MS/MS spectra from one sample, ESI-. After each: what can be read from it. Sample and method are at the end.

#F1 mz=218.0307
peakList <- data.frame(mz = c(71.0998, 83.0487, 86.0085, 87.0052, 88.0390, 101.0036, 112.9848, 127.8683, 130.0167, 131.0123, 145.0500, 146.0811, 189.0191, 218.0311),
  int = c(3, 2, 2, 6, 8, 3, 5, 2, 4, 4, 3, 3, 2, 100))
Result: Unassigned. Retention 5.1 min. CE 30.

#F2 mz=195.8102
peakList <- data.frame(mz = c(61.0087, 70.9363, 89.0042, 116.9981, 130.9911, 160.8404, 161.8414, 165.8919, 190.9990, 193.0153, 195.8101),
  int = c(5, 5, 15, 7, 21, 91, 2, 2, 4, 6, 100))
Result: Reads as inorganic or metal-containing ion. The spectrum may be mixed. Retention 5.1 min. CE 30.

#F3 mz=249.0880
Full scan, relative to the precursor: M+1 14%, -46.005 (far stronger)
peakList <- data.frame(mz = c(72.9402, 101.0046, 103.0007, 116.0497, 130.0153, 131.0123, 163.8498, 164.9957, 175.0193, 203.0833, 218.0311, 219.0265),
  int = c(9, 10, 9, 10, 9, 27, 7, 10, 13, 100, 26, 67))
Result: The ion is C12H13N2O4-. This ion alone may not settle the call. Retention 5.0 min. CE 30.

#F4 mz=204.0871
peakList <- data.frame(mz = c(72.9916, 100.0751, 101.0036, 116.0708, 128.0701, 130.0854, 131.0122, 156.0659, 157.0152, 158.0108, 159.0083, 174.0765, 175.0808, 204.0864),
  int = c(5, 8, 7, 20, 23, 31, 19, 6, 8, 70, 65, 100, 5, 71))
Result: Main product ions: 174.0765 C7H12NO4-, 130.0854 C6H12NO2-. Ion C8H14NO5-, likely [M-H]- of C8H15NO5; structure open. Retention 4.8 min. CE 30.

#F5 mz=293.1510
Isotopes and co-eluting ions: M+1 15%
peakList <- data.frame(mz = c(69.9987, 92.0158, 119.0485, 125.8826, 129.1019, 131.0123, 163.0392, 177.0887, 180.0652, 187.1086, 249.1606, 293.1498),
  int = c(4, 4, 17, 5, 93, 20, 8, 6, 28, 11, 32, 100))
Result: Fragment formulas: 180.0652 C9H10NO3-, 163.0392 C9H7O3-, 129.1019 C6H13N2O-, 119.0485 C8H7O-. Ion C15H21N2O4-, likely [M-H]- of C15H22N2O4; structure open. Retention 5.1 min. CE 30.
Ranked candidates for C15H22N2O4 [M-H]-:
- H-Leu-Tyr-OH, CC(C)CC(N)C(=O)NC(Cc1ccc(O)cc1)C(=O)O (30%)
- Ile-Tyr, CCC(C)C(N)C(=O)NC(Cc1ccc(O)cc1)C(=O)O (22%)
- none of these (48%)

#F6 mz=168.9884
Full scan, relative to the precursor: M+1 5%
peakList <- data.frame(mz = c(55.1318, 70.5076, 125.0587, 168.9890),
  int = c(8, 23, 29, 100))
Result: Reads as inorganic or metal-containing ion. A better scan would help confirm this. Retention 5.0 min. CE 30.

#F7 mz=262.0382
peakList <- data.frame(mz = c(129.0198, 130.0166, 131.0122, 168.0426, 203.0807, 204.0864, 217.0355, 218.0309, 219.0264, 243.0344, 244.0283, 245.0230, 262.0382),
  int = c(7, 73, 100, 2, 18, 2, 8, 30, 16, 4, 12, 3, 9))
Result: Reads as metal adduct ion. Retention 5.0 min. CE 30.

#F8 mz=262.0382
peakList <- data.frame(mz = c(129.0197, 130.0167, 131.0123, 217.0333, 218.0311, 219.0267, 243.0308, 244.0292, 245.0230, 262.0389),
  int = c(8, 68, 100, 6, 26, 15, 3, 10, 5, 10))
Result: Reads as metal adduct ion. Retention 5.5 min. CE 30.

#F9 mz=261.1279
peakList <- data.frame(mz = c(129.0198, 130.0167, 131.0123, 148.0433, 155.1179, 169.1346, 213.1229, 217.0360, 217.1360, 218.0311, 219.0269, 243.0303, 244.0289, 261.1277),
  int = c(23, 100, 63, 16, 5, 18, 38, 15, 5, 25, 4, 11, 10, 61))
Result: Candidate ion formulas, none certain: C11H21N2O3S- 0.38. Losses from the precursor: CH4S to 213.1229. Retention 5.6 min. CE 30.

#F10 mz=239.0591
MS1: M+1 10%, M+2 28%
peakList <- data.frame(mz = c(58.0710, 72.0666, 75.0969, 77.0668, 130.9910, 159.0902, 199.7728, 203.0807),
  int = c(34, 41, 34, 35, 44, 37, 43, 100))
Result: The ion is C11H12ClN2O2-. This ion alone may not settle the call. Some main peaks are unassigned, so the spectrum may be mixed. Retention 5.0 min. CE 30.

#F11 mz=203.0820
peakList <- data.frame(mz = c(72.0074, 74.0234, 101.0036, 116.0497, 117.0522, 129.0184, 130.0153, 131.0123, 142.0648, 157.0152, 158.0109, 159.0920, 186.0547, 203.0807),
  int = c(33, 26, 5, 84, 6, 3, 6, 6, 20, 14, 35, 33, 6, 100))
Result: Main product ions: 186.0547 C11H8NO2-, 159.0920 C10H11N2-, 142.0648 C10H8N-, 116.0497 C8H6N-, 74.0234 C2H4NO2-. [M-H]- of C11H12N2O2, probably Tryptophan, NC(Cc1c[nH]c2ccccc12)C(=O)O. Retention 5.0 min. CE 30.
Ranked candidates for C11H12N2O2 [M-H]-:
- Tryptophan, NC(Cc1c[nH]c2ccccc12)C(=O)O (89%)
- none of these (11%)

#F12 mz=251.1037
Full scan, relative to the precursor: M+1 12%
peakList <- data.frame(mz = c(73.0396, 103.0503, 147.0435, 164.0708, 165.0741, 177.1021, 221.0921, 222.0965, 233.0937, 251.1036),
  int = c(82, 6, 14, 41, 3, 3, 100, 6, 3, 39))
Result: Main product ions: 221.0921 C11H13N2O3-, 164.0708 C9H10NO2-, 73.0396 C2H5N2O-. Likely Ser-phe, NC(CO)C(=O)NC(Cc1ccccc1)C(=O)O or a close isomer (C12H16N2O4, [M-H]-). Retention 4.8 min. CE 30.
Ranked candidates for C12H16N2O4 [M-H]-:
- Ser-phe, NC(CO)C(=O)NC(Cc1ccccc1)C(=O)O (89%)
- none of these (11%)

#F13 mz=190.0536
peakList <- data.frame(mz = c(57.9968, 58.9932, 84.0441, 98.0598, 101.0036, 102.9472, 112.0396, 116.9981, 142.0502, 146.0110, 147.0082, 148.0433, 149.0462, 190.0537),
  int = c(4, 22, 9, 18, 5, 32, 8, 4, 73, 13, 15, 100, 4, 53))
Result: Peaks explained: 148.0433 C5H10NO2S-, 142.0502 C6H8NO3-. [M-H]- of C7H13NO3S; best candidate, uncertain: N-acetyl-dl-methionine, CSCCC(NC(C)=O)C(=O)O. Retention 5.3 min. CE 30.
Ranked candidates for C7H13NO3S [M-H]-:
- N-acetyl-dl-methionine, CSCCC(NC(C)=O)C(=O)O (50%)
- none of these (50%)

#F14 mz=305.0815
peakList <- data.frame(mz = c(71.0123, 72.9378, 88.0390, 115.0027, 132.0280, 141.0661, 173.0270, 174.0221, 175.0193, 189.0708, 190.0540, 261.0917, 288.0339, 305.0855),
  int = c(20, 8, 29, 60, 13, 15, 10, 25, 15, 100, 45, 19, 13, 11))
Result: Unassigned. Retention 4.9 min. CE 30.

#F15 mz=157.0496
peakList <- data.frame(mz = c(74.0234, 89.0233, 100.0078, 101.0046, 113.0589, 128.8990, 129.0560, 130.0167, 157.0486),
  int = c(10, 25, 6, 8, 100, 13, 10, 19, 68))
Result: Losses from the precursor: CO2 to 113.0589. Retention 5.5 min. CE 30.

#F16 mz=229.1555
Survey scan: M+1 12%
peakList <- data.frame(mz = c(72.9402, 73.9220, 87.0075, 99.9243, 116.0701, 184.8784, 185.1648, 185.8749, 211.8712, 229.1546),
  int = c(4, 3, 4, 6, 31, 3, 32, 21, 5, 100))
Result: Fragment formulas: 185.1648 C10H21N2O-, 116.0701 C5H10NO2-, 87.0075 C3H3O3-. Ion C11H21N2O3-, likely [M-H]- of C11H22N2O3; structure open. Retention 5.1 min. CE 30.
Ranked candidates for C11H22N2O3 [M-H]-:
- Leucylvaline, CC(C)CC(N)C(=O)NC(C(=O)O)C(C)C (8%)
- H-Ile-Val-OH, CCC(C)C(N)C(=O)NC(C(=O)O)C(C)C (5%)
- none of these (87%)

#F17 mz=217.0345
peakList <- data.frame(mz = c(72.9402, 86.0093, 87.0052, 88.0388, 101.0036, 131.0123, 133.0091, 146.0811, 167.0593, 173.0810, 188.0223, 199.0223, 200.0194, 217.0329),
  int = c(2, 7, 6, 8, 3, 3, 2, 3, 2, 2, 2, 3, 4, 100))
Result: Losses from the precursor: H2O to 199.0223. Retention 5.0 min. CE 30.

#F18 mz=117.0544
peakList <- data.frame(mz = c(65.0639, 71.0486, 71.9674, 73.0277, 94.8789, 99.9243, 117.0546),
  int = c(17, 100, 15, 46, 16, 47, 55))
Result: The ion is C5H9O3-. Retention 4.9 min. CE 30.

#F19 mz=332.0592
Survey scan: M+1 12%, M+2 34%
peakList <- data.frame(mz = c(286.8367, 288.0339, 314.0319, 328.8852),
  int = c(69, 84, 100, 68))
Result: Tentative composition C11H15ClN5O3S-. This ion alone may not settle the call. Some main peaks are unassigned, so the spectrum may be mixed. Retention 5.6 min. CE 30.

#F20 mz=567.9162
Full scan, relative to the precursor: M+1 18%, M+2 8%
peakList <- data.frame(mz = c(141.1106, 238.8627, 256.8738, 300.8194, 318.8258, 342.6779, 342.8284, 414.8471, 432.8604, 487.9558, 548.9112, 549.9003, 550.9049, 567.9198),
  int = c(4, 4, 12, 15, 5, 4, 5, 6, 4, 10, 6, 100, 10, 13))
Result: Reads as inorganic or metal-containing ion. Retention 5.5 min. CE 30.

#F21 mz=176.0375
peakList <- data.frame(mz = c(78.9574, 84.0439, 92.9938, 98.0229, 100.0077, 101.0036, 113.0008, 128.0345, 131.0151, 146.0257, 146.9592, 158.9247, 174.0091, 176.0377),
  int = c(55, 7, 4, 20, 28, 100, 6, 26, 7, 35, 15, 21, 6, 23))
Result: Losses from the precursor: CH2O to 146.0257, C2H5NO2 to 101.0036. Retention 4.8 min. CE 30.

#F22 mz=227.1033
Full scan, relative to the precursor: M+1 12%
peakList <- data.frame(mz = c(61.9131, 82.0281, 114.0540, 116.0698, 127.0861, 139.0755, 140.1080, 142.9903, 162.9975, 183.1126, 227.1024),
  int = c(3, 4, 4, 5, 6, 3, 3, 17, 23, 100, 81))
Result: Peaks explained: 183.1126 C9H15N2O2-, 127.0861 C6H11N2O-. Likely Pyroglutamylvaline, CC(C)C(NC(=O)C1CCC(=O)N1)C(=O)O or a close isomer (C10H16N2O4, [M-H]-). Class: Carboxylic acids and derivatives. Retention 5.3 min. CE 30.
Ranked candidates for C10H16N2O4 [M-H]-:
- Pyroglutamylvaline, CC(C)C(NC(=O)C1CCC(=O)N1)C(=O)O (84%)
- none of these (16%)

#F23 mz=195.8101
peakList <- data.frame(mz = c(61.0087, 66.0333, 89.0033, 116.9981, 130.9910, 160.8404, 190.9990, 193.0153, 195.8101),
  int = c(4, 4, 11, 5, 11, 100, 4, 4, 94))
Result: Reads as inorganic or metal-containing ion. The spectrum may be mixed. Retention 4.6 min. CE 30.

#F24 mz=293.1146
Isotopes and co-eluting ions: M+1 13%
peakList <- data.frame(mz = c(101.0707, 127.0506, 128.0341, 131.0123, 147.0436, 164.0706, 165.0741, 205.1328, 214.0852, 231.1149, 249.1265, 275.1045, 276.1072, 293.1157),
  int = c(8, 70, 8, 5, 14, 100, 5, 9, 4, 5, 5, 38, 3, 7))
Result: Likely 4-amino-4-[(1-carboxy-2-phenylethyl)carbamoyl]butanoic acid, NC(CCC(=O)O)C(=O)NC(Cc1ccccc1)C(=O)O or a close isomer (C14H18N2O5, [M-H]-). Retention 5.3 min. CE 30.
Ranked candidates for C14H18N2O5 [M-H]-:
- 4-amino-4-[(1-carboxy-2-phenylethyl)carbamoyl]butanoic acid, NC(CCC(=O)O)C(=O)NC(Cc1ccccc1)C(=O)O (72%)
- Glutamylphenylalanine, NC(CCC(=O)NC(Cc1ccccc1)C(=O)O)C(=O)O (8%)
- none of these (20%)

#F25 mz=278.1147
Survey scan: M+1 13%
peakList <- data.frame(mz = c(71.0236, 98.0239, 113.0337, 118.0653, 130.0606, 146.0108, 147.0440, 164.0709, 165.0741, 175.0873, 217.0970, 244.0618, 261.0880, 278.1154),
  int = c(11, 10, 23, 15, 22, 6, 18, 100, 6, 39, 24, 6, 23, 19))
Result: Fragment formulas: 217.0970 C12H13N2O2-, 175.0873 C10H11N2O-, 164.0709 C9H10NO2-, 147.0440 C9H7O2-, 130.0606 C4H8N3O2-, 118.0653 C8H8N-. Likely asparaginyl-phenylalanine, NC(=O)CC(N)C(=O)NC(Cc1ccccc1)C(=O)O or a close isomer (C13H17N3O4, [M-H]-). Retention 4.9 min. CE 30.
Ranked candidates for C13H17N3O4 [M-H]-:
- asparaginyl-phenylalanine, NC(=O)CC(N)C(=O)NC(Cc1ccccc1)C(=O)O (87%)
- none of these (13%)

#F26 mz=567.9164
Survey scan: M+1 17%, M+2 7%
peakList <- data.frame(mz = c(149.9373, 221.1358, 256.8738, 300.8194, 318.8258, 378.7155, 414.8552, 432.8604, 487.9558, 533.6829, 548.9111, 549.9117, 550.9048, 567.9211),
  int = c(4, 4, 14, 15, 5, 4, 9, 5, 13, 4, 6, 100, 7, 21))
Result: Reads as inorganic or metal-containing ion. Retention 4.8 min. CE 30.

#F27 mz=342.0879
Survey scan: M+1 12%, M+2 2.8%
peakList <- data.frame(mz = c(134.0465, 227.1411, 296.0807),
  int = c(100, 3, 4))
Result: [M+HCOO]- of C11H15N5O3S, probably 5'-methylthioadenosine, CSCC1OC(n2cnc3c(N)ncnc32)C(O)C1O. Retention 5.6 min. CE 30.
Ranked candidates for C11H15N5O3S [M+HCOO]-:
- 5'-methylthioadenosine, CSCC1OC(n2cnc3c(N)ncnc32)C(O)C1O (82%)
- none of these (18%)

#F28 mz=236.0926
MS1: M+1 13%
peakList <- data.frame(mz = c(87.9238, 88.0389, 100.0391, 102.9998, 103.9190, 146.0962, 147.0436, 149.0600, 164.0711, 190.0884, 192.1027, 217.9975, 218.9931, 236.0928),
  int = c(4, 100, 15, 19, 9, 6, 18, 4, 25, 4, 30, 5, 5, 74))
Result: Unassigned. Retention 4.9 min. CE 30.

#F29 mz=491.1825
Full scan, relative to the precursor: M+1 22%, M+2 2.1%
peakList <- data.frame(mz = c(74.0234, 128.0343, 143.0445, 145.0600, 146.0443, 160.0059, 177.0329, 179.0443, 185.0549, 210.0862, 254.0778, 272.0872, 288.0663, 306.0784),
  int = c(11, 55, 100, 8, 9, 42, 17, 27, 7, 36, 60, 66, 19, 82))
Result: Candidate ion formulas, none certain: C19H31N4O9S- 0.08. Retention 4.7 min. CE 30.

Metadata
Organism: Homo sapiens
MS platform: Agilent 6545 QTOF
Preparation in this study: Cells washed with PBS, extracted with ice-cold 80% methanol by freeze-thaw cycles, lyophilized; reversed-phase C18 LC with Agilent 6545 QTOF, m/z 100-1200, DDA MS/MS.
Extract: 80% methanol
Strain: MDA-MB-231
Genotype: control (empty vector)
Material: breast cancer cells
Sample: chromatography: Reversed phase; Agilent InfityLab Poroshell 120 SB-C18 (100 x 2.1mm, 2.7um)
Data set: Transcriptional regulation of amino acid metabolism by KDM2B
